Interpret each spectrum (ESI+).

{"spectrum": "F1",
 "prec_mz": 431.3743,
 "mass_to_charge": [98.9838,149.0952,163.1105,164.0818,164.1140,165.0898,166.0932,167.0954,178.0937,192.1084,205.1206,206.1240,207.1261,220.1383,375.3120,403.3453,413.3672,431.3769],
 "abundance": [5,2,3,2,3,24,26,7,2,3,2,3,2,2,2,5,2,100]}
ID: Neutral losses: C2H4 to 403.3453. Low-mass fragments fit 163.1105 C11H15O+, 149.0952 C10H13O+. No formula scored well. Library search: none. Eluted at 45.1 min.

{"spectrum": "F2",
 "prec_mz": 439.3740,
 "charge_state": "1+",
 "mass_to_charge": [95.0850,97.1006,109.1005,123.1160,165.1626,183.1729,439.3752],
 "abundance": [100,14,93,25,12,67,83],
 "ann": ["C7H11+","C7H13+","C8H13+","C9H15+","C12H21+","C12H23O+","C27H51O4+ (precursor)"]}
ID: Tentative composition C27H51O4+. Likely class: Glycerolipids. Eluted at 43.7 min.

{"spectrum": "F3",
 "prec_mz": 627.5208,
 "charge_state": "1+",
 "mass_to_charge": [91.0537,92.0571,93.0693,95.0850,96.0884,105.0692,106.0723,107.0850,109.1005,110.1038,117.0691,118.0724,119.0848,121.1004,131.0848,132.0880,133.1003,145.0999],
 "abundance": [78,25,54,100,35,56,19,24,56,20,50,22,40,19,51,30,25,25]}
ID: Low-mass fragments fit 145.0999 C11H13+, 133.1003 C10H13+, 131.0848 C10H11+, 121.1004 C9H13+, 119.0848 C9H11+, 117.0691 C9H9+, 109.1005 C8H13+, 107.0850 C8H11+, 105.0692 C8H9+, 95.0850 C7H11+, 93.0693 C7H9+, 91.0537 C7H7+. Commonly read as 91.0537 (benzyl or tropylium), though other structures fit. No formula scored well. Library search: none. Eluted at 44.2 min.

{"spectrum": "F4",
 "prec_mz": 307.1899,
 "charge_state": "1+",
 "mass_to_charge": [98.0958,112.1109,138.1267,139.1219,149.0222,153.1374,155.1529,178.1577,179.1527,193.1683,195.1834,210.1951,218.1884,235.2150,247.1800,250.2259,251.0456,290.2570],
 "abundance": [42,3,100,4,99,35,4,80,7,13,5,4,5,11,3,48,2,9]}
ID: Low-mass fragments fit 153.1374 C9H17N2+, 138.1267 C9H16N+, 98.0958 C6H12N+. No formula scored well. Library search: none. Eluted at 44.2 min.

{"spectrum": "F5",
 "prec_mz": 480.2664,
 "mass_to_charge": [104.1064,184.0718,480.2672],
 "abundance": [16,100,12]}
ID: Low-mass fragments fit 104.1064 C5H14NO+. Commonly read as 104.1064 (choline), though other structures fit. Formula candidates: C24H38N3O7+, score 0.21; C22H43NO8P+, score 0.14. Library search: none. Eluted at 44.9 min.

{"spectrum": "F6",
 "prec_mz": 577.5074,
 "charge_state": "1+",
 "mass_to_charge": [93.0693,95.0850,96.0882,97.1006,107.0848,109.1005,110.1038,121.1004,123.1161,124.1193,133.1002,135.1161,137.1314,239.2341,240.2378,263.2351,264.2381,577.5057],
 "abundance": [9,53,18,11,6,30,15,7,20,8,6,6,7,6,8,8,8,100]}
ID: Low-mass fragments fit 137.1314 C10H17+, 135.1161 C10H15+, 133.1002 C10H13+, 123.1161 C9H15+, 121.1004 C9H13+, 109.1005 C8H13+, 107.0848 C8H11+, 97.1006 C7H13+, 95.0850 C7H11+, 93.0693 C7H9+. No formula scored well. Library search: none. Eluted at 44.5 min.

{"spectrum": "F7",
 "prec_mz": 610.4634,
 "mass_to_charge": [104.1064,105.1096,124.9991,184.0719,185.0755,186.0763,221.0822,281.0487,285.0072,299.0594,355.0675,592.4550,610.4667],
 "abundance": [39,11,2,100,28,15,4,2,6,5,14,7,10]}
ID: Tentatively the lipid LPC 24:0 (C32H66NO7P, [M+H]+). What was isolated is the M+2 isotope of that ion. Eluted at 45.2 min.

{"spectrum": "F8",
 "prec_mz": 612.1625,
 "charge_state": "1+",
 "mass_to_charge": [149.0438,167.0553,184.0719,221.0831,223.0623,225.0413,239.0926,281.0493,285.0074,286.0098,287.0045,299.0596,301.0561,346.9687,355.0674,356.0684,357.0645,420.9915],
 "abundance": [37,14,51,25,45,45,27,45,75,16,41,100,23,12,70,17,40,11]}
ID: Low-mass fragments fit 167.0553 C6H7N4O2+. No formula scored well. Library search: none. Eluted at 44.2 min.

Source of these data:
Sample origin: Mus musculus
Sample: material: lung; strain: C57BL/6J; method: LC-MS/MS lipidomics, HSS T3 column, Velos Orbitrap, positive mode
Dataset: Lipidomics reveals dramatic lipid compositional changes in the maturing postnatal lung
Keywords: lipidomics, metabolomics, lung, development, proteomics
Repository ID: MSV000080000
